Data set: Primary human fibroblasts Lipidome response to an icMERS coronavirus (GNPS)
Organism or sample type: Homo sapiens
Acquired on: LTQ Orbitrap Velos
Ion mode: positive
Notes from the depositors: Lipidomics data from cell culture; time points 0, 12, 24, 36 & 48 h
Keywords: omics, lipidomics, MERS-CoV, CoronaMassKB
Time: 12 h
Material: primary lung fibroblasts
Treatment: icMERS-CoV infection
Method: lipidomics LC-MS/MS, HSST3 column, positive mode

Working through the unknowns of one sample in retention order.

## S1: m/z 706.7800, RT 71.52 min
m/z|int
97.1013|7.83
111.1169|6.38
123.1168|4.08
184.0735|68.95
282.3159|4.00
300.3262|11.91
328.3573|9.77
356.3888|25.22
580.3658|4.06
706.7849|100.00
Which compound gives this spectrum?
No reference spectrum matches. No confident formula. Fragments with one fitting formula: 111.1169 C8H15+, 97.1013 C7H13+.

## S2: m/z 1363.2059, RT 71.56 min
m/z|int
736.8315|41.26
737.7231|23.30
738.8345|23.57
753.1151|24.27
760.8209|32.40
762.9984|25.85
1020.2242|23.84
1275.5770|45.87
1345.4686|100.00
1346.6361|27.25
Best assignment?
Ion formula C94H156NO4+; adduct and structure open. This ion alone may not settle the call. Some main peaks are unassigned, so the spectrum may be mixed.

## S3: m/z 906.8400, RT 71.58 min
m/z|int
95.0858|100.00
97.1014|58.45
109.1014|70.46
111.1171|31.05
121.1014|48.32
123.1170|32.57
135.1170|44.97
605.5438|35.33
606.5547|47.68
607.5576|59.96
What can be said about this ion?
Tentative composition C57H112NO6+. A better scan would help confirm this. Estimated probability 0.67.

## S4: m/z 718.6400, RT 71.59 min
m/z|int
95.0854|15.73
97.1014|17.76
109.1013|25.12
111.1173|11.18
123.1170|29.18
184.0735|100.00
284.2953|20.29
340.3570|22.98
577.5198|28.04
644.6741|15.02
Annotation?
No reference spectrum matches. No confident formula. Fragments with one fitting formula: 123.1170 C9H15+, 111.1173 C8H15+, 109.1013 C8H13+, 97.1014 C7H13+.

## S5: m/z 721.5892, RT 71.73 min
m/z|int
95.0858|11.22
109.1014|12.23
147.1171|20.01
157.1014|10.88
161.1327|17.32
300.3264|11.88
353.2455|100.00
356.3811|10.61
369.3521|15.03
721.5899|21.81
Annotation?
Fragments: 161.1327 C12H17+, 147.1171 C11H15+. Tentatively the lipid CE 22:5 (C49H78O2, [M+Na]+). Estimated probability 0.60.

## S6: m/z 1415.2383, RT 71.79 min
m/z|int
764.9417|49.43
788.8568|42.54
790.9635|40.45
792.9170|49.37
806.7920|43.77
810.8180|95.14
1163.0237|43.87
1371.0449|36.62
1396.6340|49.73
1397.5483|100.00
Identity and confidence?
Tentative composition C98H160NO4+. This ion alone may not settle the call. Some main peaks are unassigned, so the spectrum may be mixed.

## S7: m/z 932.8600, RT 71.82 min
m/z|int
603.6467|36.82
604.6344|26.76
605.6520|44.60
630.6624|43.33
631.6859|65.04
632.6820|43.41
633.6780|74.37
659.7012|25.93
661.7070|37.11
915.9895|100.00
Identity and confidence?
Main product ions: 659.7012 C46H91O+, 604.6344 C41H82NO+, 603.6467 C42H83O+. Tentative composition C59H114NO6+. Estimated probability 0.56.

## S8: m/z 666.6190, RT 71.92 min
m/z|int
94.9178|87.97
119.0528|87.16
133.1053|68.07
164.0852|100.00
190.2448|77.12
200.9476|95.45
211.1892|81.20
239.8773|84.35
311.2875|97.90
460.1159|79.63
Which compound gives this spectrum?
Ion formula C45H80NO2+; adduct and structure open. A better scan would help confirm this.

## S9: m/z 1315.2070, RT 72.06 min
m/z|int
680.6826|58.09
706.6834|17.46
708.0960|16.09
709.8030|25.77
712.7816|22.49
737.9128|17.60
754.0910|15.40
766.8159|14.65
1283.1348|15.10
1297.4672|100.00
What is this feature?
Ion formula C90H156NO4+; adduct and structure open. This ion alone may not settle the call. Some main peaks are unassigned, so the spectrum may be mixed.

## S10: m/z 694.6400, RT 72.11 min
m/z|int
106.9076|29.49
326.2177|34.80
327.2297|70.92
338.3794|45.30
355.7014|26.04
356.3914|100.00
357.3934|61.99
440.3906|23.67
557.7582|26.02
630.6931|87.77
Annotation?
Tentative composition C47H82NO2+. The selected precursor is its M+2 isotope peak.

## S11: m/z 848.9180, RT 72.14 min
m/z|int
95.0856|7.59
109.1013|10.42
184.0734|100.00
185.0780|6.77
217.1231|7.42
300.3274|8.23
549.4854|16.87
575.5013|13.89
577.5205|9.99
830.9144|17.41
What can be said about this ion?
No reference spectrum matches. No confident formula. Fragments with one fitting formula: 109.1013 C8H13+, 95.0856 C7H11+.

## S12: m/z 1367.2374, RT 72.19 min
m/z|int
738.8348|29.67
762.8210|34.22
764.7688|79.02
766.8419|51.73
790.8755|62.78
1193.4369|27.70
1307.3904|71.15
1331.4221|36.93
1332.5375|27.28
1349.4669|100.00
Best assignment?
Ion formula C94H160NO4+; adduct and structure open. This ion alone may not settle the call. Some main peaks are unassigned, so the spectrum may be mixed.

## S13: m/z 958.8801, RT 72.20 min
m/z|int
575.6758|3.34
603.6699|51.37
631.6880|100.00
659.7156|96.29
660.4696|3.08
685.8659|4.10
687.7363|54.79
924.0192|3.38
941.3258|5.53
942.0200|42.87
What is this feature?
Tentative composition C61H116NO6+.

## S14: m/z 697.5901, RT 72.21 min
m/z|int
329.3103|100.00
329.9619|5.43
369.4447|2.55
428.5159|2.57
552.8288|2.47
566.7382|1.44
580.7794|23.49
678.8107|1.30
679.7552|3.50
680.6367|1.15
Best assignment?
Ion formula C47H78NaO2+; adduct and structure open. A better scan would help confirm this. Some main peaks are unassigned, so the spectrum may be mixed.

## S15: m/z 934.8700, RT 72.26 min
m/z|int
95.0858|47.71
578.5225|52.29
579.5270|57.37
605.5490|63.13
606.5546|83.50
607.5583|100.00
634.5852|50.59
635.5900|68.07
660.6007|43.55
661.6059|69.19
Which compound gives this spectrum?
Tentative composition C59H114NO6+. The selected precursor is its M+2 isotope peak. Estimated probability 0.53.

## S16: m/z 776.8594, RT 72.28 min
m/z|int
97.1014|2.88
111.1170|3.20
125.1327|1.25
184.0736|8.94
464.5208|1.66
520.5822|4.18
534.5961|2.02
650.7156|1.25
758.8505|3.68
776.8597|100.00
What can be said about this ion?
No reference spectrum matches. No confident formula. Precursor loses H2O to 758.8505. Fragments with one fitting formula: 125.1327 C9H17+, 111.1170 C8H15+, 97.1014 C7H13+.

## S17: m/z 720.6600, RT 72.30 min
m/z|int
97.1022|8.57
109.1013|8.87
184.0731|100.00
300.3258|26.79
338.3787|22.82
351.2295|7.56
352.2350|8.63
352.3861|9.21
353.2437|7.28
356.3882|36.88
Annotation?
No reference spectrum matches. No confident formula. Fragments with one fitting formula: 97.1022 C7H13+.

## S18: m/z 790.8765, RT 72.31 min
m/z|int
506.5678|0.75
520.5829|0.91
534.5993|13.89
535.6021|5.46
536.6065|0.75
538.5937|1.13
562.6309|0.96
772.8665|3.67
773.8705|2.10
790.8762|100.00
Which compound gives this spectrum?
Fragments: 772.8665 C54H110N+, 562.6309 C39H80N+, 538.5937 C36H76NO+, 534.5993 C37H76N+, 520.5829 C36H74N+, 506.5678 C35H72N+. Tentatively N,N-dioctadecyloctadecan-1-amine oxide, CCCCCCCCCCCCCCCCCC[N+]([O-])(CCCCCCCCCCCCCCCCCC)CCCCCCCCCCCCCCCCCC or a related isomer (C54H111NO, [M+H]+). Estimated probability 0.60.
Possible structures for C54H111NO [M+H]+ (probability): N,N-dioctadecyloctadecan-1-amine oxide, CCCCCCCCCCCCCCCCCC[N+]([O-])(CCCCCCCCCCCCCCCCCC)CCCCCCCCCCCCCCCCCC 60%; something else 40%

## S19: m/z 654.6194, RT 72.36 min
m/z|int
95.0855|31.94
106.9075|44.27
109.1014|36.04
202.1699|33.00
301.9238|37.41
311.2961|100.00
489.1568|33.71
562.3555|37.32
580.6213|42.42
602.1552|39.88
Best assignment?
Tentative composition C44H80NO2+. A better scan would help confirm this.

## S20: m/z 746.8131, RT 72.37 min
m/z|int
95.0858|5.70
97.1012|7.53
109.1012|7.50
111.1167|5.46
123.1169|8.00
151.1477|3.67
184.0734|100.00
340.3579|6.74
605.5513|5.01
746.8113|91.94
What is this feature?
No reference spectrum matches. No confident formula. Fragments with one fitting formula: 111.1167 C8H15+, 97.1012 C7H13+, 95.0858 C7H11+.

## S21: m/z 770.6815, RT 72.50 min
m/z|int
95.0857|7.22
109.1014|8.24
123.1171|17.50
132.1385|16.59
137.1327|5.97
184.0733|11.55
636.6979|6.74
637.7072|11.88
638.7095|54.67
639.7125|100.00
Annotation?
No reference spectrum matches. No confident formula. Fragments with one fitting formula: 137.1327 C10H17+, 132.1385 C7H18NO+, 123.1171 C9H15+, 109.1014 C8H13+, 95.0857 C7H11+.

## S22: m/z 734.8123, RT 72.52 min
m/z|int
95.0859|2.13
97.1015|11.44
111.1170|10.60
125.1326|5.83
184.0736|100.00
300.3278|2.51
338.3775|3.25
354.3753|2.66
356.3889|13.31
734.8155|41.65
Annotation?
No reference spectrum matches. No confident formula. Fragments with one fitting formula: 125.1326 C9H17+, 111.1170 C8H15+, 97.1015 C7H13+.

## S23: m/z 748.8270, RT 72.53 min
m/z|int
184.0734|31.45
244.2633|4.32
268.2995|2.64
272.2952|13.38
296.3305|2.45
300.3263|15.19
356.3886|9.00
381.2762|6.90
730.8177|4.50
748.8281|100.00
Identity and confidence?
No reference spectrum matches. No confident formula. Precursor loses H2O to 730.8177.

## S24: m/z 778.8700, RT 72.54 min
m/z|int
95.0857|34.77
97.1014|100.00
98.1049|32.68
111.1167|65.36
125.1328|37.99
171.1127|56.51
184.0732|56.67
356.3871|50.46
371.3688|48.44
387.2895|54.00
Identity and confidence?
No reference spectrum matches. No confident formula. Fragments with one fitting formula: 125.1328 C9H17+, 111.1167 C8H15+, 97.1014 C7H13+, 95.0857 C7H11+.

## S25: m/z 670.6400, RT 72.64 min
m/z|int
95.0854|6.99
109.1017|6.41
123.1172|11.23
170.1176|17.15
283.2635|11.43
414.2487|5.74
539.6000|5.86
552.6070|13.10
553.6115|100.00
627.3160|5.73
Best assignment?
Reads as inorganic or metal-containing ion. A better scan would help confirm this. Estimated probability 0.76.

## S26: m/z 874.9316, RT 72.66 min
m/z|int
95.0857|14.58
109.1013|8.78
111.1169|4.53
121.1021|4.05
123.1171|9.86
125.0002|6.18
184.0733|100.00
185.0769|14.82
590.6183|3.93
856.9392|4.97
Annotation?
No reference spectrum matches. No confident formula. Fragments with one fitting formula: 123.1171 C9H15+, 95.0857 C7H11+.

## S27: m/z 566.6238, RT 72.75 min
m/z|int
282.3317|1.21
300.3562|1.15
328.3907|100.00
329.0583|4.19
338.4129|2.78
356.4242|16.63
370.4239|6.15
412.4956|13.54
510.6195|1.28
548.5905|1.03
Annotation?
Ion formula C38H80NO+; adduct and structure open. A better scan would help confirm this.

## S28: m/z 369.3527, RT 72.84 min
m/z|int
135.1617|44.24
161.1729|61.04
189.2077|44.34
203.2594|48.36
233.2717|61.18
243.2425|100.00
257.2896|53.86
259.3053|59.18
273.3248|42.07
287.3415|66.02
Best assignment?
Ion formula C27H45+; adduct and structure open. A better scan would help confirm this. Some main peaks are unassigned, so the spectrum may be mixed.

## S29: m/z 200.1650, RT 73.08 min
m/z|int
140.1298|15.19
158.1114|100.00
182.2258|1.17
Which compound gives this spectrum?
Tentative composition C11H22NO2+. Some main peaks are unassigned, so the spectrum may be mixed.

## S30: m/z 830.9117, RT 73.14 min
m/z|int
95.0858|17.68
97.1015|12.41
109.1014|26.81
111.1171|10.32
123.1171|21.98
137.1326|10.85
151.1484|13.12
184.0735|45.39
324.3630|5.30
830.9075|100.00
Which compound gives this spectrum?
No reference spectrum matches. No confident formula. Fragments with one fitting formula: 151.1484 C11H19+, 123.1171 C9H15+, 111.1171 C8H15+, 109.1014 C8H13+, 97.1015 C7H13+, 95.0858 C7H11+.
